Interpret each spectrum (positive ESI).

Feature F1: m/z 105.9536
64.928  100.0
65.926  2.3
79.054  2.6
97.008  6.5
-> Likely inorganic or metal-containing ion. Retention time: 5.8 min.

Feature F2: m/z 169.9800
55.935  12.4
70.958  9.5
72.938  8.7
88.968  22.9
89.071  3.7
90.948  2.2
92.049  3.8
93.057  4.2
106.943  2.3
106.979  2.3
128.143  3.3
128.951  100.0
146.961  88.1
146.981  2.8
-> Likely inorganic or metal-containing ion. Retention time: 6.2 min.

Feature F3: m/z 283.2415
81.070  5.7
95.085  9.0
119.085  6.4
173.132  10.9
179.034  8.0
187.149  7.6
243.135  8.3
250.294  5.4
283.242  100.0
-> Best ion formula, uncertain: C21H31+. Retention time: 6.2 min.
Peak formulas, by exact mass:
283.242 = C21H31+ precursor
187.149 = C14H19+ (C7H12 lost)
173.132 = C13H17+
119.085 = C9H11+
95.085 = C7H11+
81.070 = C6H9+

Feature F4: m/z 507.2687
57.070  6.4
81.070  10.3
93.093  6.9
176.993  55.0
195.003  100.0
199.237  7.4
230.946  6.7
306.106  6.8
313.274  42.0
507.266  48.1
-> Probably LPG 16:0, C22H45O9P, as [M+Na]+. Retention time: 6.5 min.
Peak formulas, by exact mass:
507.266 = C22H45NaO9P+ precursor
313.274 = C19H37O3+
195.003 = C3H9NaO6P+
176.993 = C3H7NaO5P+
81.070 = C6H9+
57.070 = C4H9+

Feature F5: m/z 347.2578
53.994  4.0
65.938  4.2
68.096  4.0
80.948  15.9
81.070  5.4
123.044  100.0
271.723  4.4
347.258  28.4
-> Best ion formula, uncertain: C22H35O3+. Retention time: 6.6 min.
Peak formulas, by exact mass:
347.258 = C22H35O3+ precursor
123.044 = C7H7O2+
81.070 = C6H9+

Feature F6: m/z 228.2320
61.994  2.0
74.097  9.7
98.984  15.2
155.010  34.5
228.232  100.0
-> The ion is C14H30NO+. This scan alone may not settle the call. Retention time: 6.7 min.

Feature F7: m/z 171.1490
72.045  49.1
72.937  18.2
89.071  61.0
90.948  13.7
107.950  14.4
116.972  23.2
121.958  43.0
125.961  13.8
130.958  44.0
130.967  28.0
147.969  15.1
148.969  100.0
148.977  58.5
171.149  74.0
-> Likely formula C9H18N2O ([M+H]+, ion C9H19N2O+). Much of the strong signal is not assigned to this ion. Retention time: 7.3 min.

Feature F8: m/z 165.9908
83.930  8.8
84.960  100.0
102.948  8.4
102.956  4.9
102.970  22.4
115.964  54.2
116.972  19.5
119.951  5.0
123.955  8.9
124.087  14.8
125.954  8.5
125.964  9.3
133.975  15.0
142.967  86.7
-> Likely inorganic or metal-containing ion. Retention time: 7.4 min.

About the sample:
Species: Rattus norvegicus
MS platform: Q Exactive
This injection: extract: 50% MeOH; material: cecum; setting: site NY; method: C18 reverse phase, positive mode, Q Exactive
Study: CMI - SEED - Cecum Metabolomics
